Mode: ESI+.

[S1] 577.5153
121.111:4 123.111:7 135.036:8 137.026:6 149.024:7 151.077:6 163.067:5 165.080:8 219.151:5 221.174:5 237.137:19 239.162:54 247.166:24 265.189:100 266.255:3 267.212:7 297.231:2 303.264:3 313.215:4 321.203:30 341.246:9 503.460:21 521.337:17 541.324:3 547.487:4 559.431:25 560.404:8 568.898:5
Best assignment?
The ion is C37H69O4+. A better scan would help confirm this. It comes off at 29.1 min.

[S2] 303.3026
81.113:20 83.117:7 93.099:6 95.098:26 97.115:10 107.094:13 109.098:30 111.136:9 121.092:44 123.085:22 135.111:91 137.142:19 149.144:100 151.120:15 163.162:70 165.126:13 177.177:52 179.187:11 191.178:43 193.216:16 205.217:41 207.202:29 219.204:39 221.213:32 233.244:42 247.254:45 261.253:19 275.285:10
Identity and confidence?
The ion is C22H39+. A better scan would help confirm this. Some main peaks are unassigned, so the spectrum may be mixed. It comes off at 29.1 min.

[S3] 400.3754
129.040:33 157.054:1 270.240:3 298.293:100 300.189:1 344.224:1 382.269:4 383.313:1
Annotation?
Ion formula probably C24H50NO3+. A better scan would help confirm this. Some main peaks are unassigned, so the spectrum may be mixed. It comes off at 29.2 min.

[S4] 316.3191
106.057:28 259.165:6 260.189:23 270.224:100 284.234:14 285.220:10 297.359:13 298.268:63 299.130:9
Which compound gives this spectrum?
Ion formula probably C19H42NO2+. A better scan would help confirm this. It comes off at 29.2 min.

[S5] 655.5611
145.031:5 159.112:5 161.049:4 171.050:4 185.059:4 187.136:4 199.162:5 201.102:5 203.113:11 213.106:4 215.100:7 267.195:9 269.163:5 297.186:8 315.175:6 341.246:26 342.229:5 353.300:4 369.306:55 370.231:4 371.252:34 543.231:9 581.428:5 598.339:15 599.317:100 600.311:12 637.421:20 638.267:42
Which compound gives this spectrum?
Ion formula probably C43H75O4+. Some main peaks are unassigned, so the spectrum may be mixed. It comes off at 29.3 min.

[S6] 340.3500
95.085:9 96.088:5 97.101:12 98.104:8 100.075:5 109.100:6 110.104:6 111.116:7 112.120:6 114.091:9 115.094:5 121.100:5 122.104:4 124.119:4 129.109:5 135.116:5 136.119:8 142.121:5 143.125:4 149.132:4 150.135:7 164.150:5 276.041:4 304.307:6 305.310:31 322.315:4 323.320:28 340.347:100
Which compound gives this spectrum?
By mass alone: 135.116 C10H15+, 121.100 C9H13+, 114.091 C6H12NO+, 111.116 C8H15+, 109.100 C8H13+, 100.075 C5H10NO+, 97.101 C7H13+, 95.085 C7H11+. It comes off at 29.3 min.

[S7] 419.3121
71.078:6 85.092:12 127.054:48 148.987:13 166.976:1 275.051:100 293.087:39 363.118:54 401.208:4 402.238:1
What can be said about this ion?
The ion is C26H43O4+. A better scan would help confirm this. Some main peaks are unassigned, so the spectrum may be mixed. It comes off at 29.4 min.

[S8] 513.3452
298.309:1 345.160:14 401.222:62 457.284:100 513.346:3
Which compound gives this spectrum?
Ion formula probably C32H50O3P+. It comes off at 29.4 min.
Chance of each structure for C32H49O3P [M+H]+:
  CC(C)COp1oc2c(C(C)(C)C)cc(C(C)(C)C)cc2c2cc(C(C)(C)C)cc(C(C)(C)C)c2o1: 12%
  CCCCOp1oc2c(C(C)(C)C)cc(C(C)(C)C)cc2c2cc(C(C)(C)C)cc(C(C)(C)C)c2o1 (in silico): 8%
  CC(C)COp1oc2c(CC(C)C)cc(CC(C)C)cc2c2cc(CC(C)C)cc(CC(C)C)c2o1: 4%
  other: 76%
Peaks:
  513.346 C32H50O3P+ precursor
  457.284 C28H42O3P+ (C4H8 lost)
  401.222 C24H34O3P+
  345.160 C20H26O3P+

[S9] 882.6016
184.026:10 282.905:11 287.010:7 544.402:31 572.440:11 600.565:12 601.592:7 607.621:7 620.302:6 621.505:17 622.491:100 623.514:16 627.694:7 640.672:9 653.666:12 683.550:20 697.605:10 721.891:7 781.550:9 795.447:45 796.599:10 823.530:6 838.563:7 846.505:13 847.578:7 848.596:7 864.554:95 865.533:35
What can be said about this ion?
Ion formula probably C45H89NO13P+. Another ion of the same compound would help confirm this. It comes off at 29.4 min.

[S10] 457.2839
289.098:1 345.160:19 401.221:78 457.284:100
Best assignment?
Likely formula C28H41O3P ([M+H]+, ion C28H42O3P+). It comes off at 29.4 min.
Chance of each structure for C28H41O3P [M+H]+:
  CC(C)(C)c1cc(C(C)(C)C)c2op(O)oc3c(C(C)(C)C)cc(C(C)(C)C)cc3c2c1: 27%
  other: 73%
Peaks:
  457.284 C28H42O3P+ precursor
  401.221 C24H34O3P+ (C4H8 lost)
  345.160 C20H26O3P+

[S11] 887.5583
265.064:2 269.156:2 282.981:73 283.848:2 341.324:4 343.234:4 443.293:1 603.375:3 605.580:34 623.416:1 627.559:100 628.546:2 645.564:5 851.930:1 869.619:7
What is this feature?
Ion formula probably C45H85NaO13P+. A better scan would help confirm this. It comes off at 29.5 min.
Peaks:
  645.564 C38H77O7+
  605.580 C38H78NaO3+
  282.981 C5H9NaO10P+

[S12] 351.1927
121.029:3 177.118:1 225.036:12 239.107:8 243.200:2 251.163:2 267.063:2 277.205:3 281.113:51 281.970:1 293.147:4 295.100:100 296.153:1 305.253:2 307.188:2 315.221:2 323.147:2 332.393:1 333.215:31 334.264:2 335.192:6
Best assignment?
The ion is C23H27O3+. A better scan would help confirm this. Some main peaks are unassigned, so the spectrum may be mixed. It comes off at 29.7 min.

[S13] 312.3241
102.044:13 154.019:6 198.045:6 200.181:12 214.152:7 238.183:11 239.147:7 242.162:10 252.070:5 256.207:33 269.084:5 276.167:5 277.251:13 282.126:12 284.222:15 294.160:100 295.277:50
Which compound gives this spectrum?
Ion formula probably C20H42NO+. A better scan would help confirm this. It comes off at 29.9 min.

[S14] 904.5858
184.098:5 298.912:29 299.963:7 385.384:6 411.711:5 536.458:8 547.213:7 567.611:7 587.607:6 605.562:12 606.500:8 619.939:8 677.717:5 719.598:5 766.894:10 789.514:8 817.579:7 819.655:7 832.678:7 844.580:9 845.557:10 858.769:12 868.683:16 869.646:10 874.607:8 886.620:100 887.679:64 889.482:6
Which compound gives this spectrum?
Ion formula probably C47H87NO13P+. Some main peaks are unassigned, so the spectrum may be mixed. It comes off at 30.0 min.

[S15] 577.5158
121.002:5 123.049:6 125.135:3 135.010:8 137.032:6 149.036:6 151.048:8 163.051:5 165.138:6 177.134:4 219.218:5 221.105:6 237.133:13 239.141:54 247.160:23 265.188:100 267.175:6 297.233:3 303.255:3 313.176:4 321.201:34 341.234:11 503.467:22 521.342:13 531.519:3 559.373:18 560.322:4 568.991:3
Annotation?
The ion is C37H69O4+. A better scan would help confirm this. It comes off at 30.0 min.

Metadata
Sample origin: Homo sapiens
Instrument: LTQ Orbitrap Velos
Preparation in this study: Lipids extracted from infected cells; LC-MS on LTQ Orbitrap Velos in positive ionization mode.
Material: cells
Time: 0 h post-infection
Dose: MOI 5
Treatment: icSARS-CoV infection
Method: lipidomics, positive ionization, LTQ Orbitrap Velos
Strain: 2B4
Data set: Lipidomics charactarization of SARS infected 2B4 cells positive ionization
